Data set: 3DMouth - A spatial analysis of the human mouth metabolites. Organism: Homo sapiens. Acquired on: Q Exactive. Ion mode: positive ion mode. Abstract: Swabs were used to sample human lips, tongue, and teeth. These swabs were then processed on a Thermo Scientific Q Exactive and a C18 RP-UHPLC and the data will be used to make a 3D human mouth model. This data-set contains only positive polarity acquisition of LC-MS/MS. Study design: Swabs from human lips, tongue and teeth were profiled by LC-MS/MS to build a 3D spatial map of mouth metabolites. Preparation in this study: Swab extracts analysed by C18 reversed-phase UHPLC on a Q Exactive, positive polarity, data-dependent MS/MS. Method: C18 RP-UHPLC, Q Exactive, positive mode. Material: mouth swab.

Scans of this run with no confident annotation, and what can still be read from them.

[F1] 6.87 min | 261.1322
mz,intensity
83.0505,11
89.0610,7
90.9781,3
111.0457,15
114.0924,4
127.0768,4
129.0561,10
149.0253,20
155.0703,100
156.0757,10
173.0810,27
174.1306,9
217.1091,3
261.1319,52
Likely magnesium adduct ion: MgC12H19N3O2+. (p = 0.65)

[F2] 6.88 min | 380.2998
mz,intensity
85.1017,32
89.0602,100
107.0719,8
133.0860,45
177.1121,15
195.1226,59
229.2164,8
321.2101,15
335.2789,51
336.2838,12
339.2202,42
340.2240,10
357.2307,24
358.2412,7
C19H42NO6+; most likely C19H38O6 as [M+NH4]+. No structure assigned. Class: Carboxylic acids and derivatives. A better scan would help confirm this. (p = 0.91).
Candidates for C19H38O6 [M+NH4]+, with the chance of each: CCCCCCCCCCOCCOCCOCCOCCOC=O (in silico) (0.17); other (0.83)
Peaks: m/z 85.1017 C6H13+; m/z 89.0602 C4H9O2+; m/z 107.0719 C4H11O3+; m/z 133.0860 C6H13O3+; m/z 177.1121 C8H17O4+; m/z 195.1226 C8H19O5+ loss of C11H23NO; m/z 229.2164 C14H29O2+ loss of C5H13NO4; m/z 335.2789 C18H39O5+ loss of CH3NO

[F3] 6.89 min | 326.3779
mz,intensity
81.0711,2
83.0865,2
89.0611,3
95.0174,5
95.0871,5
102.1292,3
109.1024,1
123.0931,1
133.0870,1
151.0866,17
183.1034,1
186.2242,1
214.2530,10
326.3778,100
Ion formula probably C22H48N+. A better scan would help confirm this.

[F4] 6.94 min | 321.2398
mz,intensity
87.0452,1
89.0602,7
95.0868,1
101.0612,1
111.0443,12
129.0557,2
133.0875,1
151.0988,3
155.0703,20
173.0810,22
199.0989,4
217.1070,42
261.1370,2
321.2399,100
Ion formula probably C18H34NaO3+. A better scan would help confirm this.

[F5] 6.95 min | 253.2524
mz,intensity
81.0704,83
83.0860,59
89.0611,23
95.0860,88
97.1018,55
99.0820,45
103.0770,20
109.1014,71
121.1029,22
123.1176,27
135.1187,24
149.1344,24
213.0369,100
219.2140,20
Composition C17H33O+; not identified further. A better scan would help confirm this. (p = 0.93).
Peaks: m/z 81.0704 C6H9+ loss of C11H24O; m/z 83.0860 C6H11+ loss of C11H22O; m/z 95.0860 C7H11+ loss of C10H22O; m/z 97.1018 C7H13+ loss of C10H20O; m/z 99.0820 C6H11O+ loss of C11H22; m/z 109.1014 C8H13+ loss of C9H20O; m/z 121.1029 C9H13+ loss of C8H20O; m/z 123.1176 C9H15+ loss of C8H18O; m/z 135.1187 C10H15+ loss of C7H18O

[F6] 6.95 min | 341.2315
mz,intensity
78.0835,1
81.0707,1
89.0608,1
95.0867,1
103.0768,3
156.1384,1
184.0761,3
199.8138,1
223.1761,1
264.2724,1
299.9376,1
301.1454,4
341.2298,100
By mass alone: 103.0768 C5H11O2+, 95.0867 C7H11+, 89.0608 C4H9O2+, 81.0707 C6H9+.

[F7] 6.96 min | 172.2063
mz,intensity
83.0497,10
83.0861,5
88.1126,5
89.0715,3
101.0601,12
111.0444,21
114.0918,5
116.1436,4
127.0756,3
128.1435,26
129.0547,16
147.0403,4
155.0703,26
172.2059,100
Ion formula probably C11H26N+. This spectrum alone may not be enough to confirm it.

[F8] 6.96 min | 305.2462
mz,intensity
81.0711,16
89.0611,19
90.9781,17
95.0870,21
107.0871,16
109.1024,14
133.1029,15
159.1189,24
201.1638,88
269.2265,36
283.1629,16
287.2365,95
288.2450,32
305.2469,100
Ion formula probably C20H33O2+. A better scan would help confirm this. (p = 0.72).
Candidates for C20H32O2 [M+H]+, with the chance of each: Drostanolone, CC1CC2(C)C(CCC3C4CCC(O)C4(C)CCC32)CC1=O (0.06); mestanolone, CC12CCC(=O)CC1CCC1C2CCC2(C)C1CCC2(C)O (0.04); other (0.90)
Peaks: m/z 81.0711 C6H9+; m/z 95.0870 C7H11+; m/z 107.0871 C8H11+ loss of C12H22O2; m/z 109.1024 C8H13+ loss of C12H20O2; m/z 133.1029 C10H13+ loss of C10H20O2; m/z 159.1189 C12H15+ loss of C8H18O2; m/z 201.1638 C15H21+ loss of C5H12O2; m/z 269.2265 C20H29+ loss of 2 H2O; m/z 287.2365 C20H31O+ loss of H2O; m/z 305.2469 precursor
